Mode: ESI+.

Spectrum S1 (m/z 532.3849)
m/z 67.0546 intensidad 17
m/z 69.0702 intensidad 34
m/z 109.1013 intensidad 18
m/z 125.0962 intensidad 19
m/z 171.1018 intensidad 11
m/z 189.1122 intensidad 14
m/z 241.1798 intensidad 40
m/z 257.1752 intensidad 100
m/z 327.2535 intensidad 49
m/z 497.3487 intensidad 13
Ion formula probably C28H54NO8+. Retention time: 365 s.
Peak formulas, by exact mass: m/z 67.0546 C5H7+; m/z 69.0702 C5H9+; m/z 109.1013 C8H13+; m/z 125.0962 C8H13O+; m/z 171.1018 C9H15O3+; m/z 189.1122 C9H17O4+; m/z 241.1798 C14H25O3+; m/z 257.1752 C14H25O4+; m/z 327.2535 C19H35O4+; m/z 497.3487 C28H49O7+ (H2O + NH3 lost)

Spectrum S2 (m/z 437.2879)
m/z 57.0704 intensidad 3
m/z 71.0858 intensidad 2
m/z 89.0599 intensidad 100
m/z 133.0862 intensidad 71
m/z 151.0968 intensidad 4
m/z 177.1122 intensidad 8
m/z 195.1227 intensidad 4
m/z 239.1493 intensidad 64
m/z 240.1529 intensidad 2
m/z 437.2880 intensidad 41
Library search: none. Candidate ion formulas, none certain: C23H42NaO6+ (76% of fragment height). By mass alone: 133.0862 C6H13O3+, 89.0599 C4H9O2+. Possible markers: 133.0862 (polyethylene glycol unit), 89.0599 (polyethylene glycol unit). Retention time: 375 s.

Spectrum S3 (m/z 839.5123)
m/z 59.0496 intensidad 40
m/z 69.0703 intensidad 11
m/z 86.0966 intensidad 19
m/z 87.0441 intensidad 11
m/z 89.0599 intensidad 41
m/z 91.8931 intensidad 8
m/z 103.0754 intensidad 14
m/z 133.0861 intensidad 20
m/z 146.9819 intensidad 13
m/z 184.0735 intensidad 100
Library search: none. No formula scored well. By mass alone: 133.0861 C6H13O3+, 103.0754 C5H11O2+, 89.0599 C4H9O2+, 87.0441 C4H7O2+, 86.0966 C5H12N+, 69.0703 C5H9+, 59.0496 C3H7O+. Possible markers: 133.0861 (polyethylene glycol unit), 89.0599 (polyethylene glycol unit). Retention time: 378 s.

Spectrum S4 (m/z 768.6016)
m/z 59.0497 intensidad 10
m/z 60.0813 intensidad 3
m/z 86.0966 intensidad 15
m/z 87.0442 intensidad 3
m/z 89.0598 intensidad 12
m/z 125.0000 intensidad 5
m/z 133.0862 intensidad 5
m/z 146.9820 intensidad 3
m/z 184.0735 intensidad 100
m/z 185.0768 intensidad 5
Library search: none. No formula scored well. By mass alone: 89.0598 C4H9O2+, 86.0966 C5H12N+, 59.0497 C3H7O+. Retention time: 402 s.

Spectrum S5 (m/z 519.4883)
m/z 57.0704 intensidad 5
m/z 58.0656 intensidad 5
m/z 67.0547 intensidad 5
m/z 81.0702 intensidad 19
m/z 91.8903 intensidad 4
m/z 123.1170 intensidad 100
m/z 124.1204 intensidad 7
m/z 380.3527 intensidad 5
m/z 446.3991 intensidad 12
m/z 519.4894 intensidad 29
C33H63N2O2+; most likely C33H62N2O2 as [M+H]+. No structure assigned. Retention time: 404 s.
Possible structures for C33H62N2O2 [M+H]+ (probability): CCCCCCCCCCCCCCCCCCCCC1CC(=O)N(C2CC(C)(C)NC(C)(C)C2)C1=O (in silico), p=0.19; not listed, p=0.81
Peak formulas, by exact mass: m/z 57.0704 C4H9+; m/z 58.0656 C3H8N+; m/z 67.0547 C5H7+; m/z 81.0702 C6H9+; m/z 123.1170 C9H15+; m/z 380.3527 C24H46NO2+; m/z 446.3991 C29H52NO2+ (C4H11N lost); m/z 519.4894 C33H63N2O2+ (precursor)

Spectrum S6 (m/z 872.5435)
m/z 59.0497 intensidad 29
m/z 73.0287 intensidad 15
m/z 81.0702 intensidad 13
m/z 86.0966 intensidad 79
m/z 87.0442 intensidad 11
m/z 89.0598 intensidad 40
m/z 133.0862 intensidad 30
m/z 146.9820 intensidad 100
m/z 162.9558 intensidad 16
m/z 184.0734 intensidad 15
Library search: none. No formula scored well. By mass alone: 133.0862 C6H13O3+, 89.0598 C4H9O2+, 87.0442 C4H7O2+, 86.0966 C5H12N+, 81.0702 C6H9+, 73.0287 C3H5O2+, 59.0497 C3H7O+. Possible markers: 133.0862 (polyethylene glycol unit), 89.0598 (polyethylene glycol unit). Retention time: 407 s.

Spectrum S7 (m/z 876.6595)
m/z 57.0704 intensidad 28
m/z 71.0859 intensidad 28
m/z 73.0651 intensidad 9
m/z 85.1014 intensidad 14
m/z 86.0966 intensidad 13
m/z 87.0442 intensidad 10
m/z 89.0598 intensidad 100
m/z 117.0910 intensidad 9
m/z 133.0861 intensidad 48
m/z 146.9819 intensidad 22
Tentatively CCCCCCCCCCCCCCCCOCCOCCOCCOCCOCCOCCOCCOCCOCCOCCOCCOCCOCCOCCO or a related isomer (C44H90O15, [M+NH4]+). Retention time: 411 s.
Possible structures for C44H90O15 [M+NH4]+ (probability): CCCCCCCCCCCCCCCCOCCOCCOCCOCCOCCOCCOCCOCCOCCOCCOCCOCCOCCOCCO, p=0.58; not listed, p=0.42
Peak formulas, by exact mass: m/z 57.0704 C4H9+; m/z 71.0859 C5H11+; m/z 73.0651 C4H9O+; m/z 85.1014 C6H13+; m/z 87.0442 C4H7O2+; m/z 89.0598 C4H9O2+; m/z 117.0910 C6H13O2+; m/z 133.0861 C6H13O3+

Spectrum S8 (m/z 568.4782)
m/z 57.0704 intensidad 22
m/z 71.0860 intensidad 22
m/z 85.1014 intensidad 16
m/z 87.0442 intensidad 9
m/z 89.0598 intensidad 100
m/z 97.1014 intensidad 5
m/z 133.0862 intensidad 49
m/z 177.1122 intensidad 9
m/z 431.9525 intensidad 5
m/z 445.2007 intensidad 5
Tentatively CCCCCCCCCCCCCCCCOCCOCCOCCOCCOCCOCCOCCO or a related isomer (C30H62O8, [M+NH4]+). Retention time: 423 s.
Possible structures for C30H62O8 [M+NH4]+ (probability): CCCCCCCCCCCCCCCCOCCOCCOCCOCCOCCOCCOCCO, p=0.64; not listed, p=0.36
Peak formulas, by exact mass: m/z 57.0704 C4H9+; m/z 71.0860 C5H11+; m/z 85.1014 C6H13+; m/z 87.0442 C4H7O2+; m/z 97.1014 C7H13+

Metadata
Sample origin: Mus musculus
Instrument: Q Exactive
Study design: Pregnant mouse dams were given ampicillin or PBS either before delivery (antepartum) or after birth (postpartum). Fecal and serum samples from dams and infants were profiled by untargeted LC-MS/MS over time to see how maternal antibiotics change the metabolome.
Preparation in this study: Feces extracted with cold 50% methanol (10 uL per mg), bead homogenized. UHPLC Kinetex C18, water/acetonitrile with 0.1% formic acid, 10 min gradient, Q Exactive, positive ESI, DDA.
Material: serum
Method: C18 positive mode DDA Q Exactive
Study: Maternal Infant Mouse Antibiotics
